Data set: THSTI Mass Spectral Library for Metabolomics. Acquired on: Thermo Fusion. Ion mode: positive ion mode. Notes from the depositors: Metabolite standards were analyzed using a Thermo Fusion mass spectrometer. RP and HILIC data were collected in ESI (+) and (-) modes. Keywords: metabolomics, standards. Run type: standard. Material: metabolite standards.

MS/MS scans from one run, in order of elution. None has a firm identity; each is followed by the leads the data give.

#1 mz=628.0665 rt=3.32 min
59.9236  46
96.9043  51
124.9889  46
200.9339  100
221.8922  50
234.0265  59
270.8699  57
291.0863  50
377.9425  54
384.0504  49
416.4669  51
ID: Tentatively Guanosine diphosphate mannose, Nc1nc2c(ncn2C2OC(COP(=O)(O)OP(=O)(O)OC3OC(CO)C(O)C(O)C3O)C(O)C2O)c(=O)[nH]1 or a related isomer (C16H25N5O16P2, [M+Na]+).

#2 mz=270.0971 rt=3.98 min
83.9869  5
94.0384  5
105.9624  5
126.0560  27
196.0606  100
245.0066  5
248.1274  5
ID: Best ion formula, uncertain: C12H16NO6+.
Peak formulas, by exact mass: 126.0560: C6H8NO2+ (C6H8O4 lost); 196.0606: C9H10NO4+ (C3H6O2 lost)
Chance of each structure for C12H15NO6 [M+H]+: ethyl 2-(4,5-dimethoxy-2-nitrophenyl)acetate, CCOC(=O)Cc1cc(OC)c(OC)cc1[N+](=O)[O-], p=0.46; something else, p=0.54

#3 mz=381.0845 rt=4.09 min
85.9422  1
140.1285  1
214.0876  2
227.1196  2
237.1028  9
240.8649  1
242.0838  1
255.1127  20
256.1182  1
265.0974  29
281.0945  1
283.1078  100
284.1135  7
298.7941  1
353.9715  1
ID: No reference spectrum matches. Ranked ion formulas (unconfirmed): C17H18ClN2O6+ 0.36. Neutral losses: H3PO4 to 283.1078.

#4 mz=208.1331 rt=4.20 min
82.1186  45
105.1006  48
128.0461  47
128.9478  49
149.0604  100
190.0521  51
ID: Composition C12H18NO2+; not identified further. Much of the strong signal is not assigned to this ion.

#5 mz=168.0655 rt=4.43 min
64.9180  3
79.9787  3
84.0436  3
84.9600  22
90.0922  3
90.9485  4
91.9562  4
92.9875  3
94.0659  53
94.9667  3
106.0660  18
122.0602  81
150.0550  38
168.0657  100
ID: Ion C8H10NO3+, likely [M+H]+ of C8H9NO3; structure open. A better scan would help confirm this.
Peak formulas, by exact mass: 94.0659: C6H8N+ (C2H2O3 lost); 106.0660: C7H8N+ (CH2O3 lost); 122.0602: C7H8NO+ (CH2O2 lost); 150.0550: C8H8NO2+ (H2O lost); 168.0657: C8H10NO3+ (precursor)

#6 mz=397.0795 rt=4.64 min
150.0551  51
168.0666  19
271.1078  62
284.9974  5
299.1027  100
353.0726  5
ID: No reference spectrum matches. Ranked ion formulas (unconfirmed): C17H18ClN2O7+ 0.39. Neutral losses: H3PO4 to 299.1027.

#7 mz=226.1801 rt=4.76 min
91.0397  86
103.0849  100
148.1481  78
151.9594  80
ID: Best ion formula, uncertain: C13H24NO2+. Much of the strong signal is not assigned to this ion.

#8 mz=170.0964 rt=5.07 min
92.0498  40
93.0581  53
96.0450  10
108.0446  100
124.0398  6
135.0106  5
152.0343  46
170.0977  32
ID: Best ion formula, uncertain: C12H12N+.
